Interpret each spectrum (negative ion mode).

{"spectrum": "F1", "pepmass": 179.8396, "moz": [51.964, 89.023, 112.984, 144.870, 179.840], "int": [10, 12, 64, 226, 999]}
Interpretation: Reads as inorganic or metal-containing ion. This scan alone may not settle the call. (p = 0.78). Elutes at 1904 s. Energy setting: 21.5.

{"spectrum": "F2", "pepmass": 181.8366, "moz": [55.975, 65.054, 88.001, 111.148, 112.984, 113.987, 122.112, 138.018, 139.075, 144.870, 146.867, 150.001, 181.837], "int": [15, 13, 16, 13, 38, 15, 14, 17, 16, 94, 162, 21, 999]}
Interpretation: Reads as inorganic or metal-containing ion. (p = 0.80). Elutes at 1904 s. Energy setting: 21.5.

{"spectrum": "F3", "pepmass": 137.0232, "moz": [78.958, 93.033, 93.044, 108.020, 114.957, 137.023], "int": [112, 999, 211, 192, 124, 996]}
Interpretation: Losses from the precursor: CO2 to 93.033. No confident formula. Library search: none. Elutes at 1904 s. Energy setting: 21.5.

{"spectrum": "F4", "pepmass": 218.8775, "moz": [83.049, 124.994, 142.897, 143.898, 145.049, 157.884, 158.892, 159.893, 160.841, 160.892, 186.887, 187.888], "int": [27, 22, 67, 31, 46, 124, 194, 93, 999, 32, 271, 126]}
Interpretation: Reads as inorganic or metal-containing ion. (p = 0.80) The spectrum may be mixed. Elutes at 1904 s. Energy setting: 21.5.

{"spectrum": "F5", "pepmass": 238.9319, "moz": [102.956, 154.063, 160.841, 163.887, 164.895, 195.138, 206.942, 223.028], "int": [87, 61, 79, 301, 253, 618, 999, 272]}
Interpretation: Reads as inorganic or metal-containing ion. (p = 0.80) The spectrum may be mixed. Elutes at 1904 s. Energy setting: 21.5.

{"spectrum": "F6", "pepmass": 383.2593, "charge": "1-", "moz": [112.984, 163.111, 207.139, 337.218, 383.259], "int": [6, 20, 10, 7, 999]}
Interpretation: C25H35O3-; most likely C25H36O3 as [M-H]-. No structure assigned. Elutes at 1905 s. Energy setting: 21.5.

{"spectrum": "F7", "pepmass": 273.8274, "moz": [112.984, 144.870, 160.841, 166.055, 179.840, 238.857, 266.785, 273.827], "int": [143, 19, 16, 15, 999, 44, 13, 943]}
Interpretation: Reads as inorganic or metal-containing ion. This scan alone may not settle the call. (p = 0.78). Elutes at 1905 s. Energy setting: 21.5.

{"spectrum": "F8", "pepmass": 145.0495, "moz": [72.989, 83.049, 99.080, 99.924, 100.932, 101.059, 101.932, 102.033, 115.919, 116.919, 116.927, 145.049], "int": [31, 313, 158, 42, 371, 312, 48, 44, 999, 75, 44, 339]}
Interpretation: Reads as inorganic or metal-containing ion. This scan alone may not settle the call. (p = 0.78) The spectrum may be mixed. Elutes at 1905 s. Energy setting: 21.5.

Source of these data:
Source: Solanum lycopersicum
Instrument: Thermo Q Exactive Plus Orbitrap
Material: roots
Method: C30 reversed phase, negative mode
Strain: Moneymaker
Treatment: control (no waterlogging)
Extract: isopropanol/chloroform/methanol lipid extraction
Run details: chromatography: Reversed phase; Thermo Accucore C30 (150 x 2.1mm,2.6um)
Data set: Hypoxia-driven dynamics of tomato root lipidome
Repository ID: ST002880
